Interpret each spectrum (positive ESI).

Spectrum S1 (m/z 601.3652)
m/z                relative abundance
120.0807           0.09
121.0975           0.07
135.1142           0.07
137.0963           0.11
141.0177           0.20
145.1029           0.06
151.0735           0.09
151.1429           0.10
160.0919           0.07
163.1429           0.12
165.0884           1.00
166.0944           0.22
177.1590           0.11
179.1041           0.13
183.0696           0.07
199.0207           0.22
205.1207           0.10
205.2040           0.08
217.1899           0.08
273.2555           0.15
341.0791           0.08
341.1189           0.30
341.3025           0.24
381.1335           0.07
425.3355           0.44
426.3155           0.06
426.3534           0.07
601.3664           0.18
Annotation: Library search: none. Formula: undetermined. Losses from the precursor: C6H8O6 to 425.3355. Small ions: 163.1429 C7H19N2O2+. Elutes at 416 s.

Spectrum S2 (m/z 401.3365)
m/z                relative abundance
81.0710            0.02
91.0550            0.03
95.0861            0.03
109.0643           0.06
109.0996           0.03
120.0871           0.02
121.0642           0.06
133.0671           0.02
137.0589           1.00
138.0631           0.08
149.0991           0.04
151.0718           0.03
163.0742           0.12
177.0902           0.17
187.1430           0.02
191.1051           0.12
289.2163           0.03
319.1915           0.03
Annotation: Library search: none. Tentative formulas, best first: C22H45N2O4+ 0.57. If right, neutral C22H44N2O4, [M+H]+. If C22H45N2O4+: fragment formulas: 191.1051 C12H15O2+, 177.0902 C11H13O2+, 163.0742 C10H11O2+, 137.0589 C8H9O2+, 121.0642 C8H9O+, 109.0643 C7H9O+. Elutes at 428 s.

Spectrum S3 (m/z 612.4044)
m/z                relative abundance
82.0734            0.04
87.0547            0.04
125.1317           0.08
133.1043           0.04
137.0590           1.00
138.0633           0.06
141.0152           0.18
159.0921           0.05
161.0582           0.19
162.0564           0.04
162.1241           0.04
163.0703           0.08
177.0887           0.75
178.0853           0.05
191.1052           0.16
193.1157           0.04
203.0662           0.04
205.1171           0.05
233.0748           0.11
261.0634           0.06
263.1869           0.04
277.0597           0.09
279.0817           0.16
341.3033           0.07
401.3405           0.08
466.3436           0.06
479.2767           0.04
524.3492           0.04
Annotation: C33H58NO9+; most likely C33H54O9 as [M+NH4]+. No structure assigned. Class: Prenol lipids. This scan alone may not settle the call. Elutes at 429 s.
Peaks:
  m/z 125.1317 C9H17+
  m/z 137.0590 C8H9O2+
  m/z 161.0582 C10H9O2+
  m/z 178.0853 C10H12NO2+
  m/z 191.1052 C12H15O2+
  m/z 341.3033 C21H41O3+
  m/z 401.3405 C27H45O2+

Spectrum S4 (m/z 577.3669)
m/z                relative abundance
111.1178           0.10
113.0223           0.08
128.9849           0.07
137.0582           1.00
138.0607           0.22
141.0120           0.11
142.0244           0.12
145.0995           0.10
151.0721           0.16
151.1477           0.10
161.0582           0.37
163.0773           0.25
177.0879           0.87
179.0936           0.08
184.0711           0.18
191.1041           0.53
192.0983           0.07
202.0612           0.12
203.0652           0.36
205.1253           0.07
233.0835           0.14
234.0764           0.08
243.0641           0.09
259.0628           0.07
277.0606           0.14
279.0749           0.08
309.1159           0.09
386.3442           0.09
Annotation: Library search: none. Formula: undetermined. Small ions: 151.1477 C11H19+, 111.1178 C8H15+. Elutes at 430 s.

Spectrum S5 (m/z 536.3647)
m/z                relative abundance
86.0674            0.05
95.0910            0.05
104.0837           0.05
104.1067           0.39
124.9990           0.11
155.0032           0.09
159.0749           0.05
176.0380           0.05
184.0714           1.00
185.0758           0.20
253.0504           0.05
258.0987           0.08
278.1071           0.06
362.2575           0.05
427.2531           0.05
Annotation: Tentatively the lipid LPC 19:1 (C27H54NO7P, [M+H]+). Elutes at 430 s.
Peaks:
  m/z 104.1067 C5H14NO+
  m/z 124.9990 C2H6O4P+
  m/z 184.0714 C9H12O4+•

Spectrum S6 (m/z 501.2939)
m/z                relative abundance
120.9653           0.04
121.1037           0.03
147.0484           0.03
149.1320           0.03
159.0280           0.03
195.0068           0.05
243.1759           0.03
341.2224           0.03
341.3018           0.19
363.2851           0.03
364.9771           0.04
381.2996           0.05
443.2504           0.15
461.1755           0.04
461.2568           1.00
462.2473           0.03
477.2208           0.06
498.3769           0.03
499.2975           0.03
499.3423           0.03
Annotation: The ion is C24H47NaO7P+. This ion alone may not settle the call. Much of the strong signal is not assigned to this ion. Elutes at 433 s.

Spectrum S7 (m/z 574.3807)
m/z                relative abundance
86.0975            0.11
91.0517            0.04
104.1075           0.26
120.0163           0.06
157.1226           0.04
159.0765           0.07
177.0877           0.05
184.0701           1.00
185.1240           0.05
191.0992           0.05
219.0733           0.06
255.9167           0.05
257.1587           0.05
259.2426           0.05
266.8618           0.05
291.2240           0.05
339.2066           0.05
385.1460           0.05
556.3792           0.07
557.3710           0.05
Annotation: Ion formula probably C30H57NO7P+. This scan alone may not settle the call. Elutes at 436 s.

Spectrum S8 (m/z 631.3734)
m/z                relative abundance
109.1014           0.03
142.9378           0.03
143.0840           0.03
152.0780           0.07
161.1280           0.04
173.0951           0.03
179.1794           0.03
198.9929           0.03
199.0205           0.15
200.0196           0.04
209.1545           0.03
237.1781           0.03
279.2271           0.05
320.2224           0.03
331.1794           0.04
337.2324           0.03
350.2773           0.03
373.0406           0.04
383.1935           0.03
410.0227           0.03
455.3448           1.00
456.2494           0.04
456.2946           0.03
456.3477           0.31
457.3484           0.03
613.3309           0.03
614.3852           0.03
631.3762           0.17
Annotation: Ion formula probably C36H52N2NaO6+. This ion alone may not settle the call. Elutes at 440 s.

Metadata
Organism or sample type: Mus musculus
Mass spectrometer: maXis
Extract: methanol-water (7:3)
Material: ileum
Treatment: gavage of Glycocholic acid
Background: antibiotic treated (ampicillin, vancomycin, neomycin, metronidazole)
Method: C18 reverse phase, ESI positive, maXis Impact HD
Health: healthy
Dataset: Antibiotic Mice All Tissue
Tags: Antibiotics, Bile Acids, Mice tissue
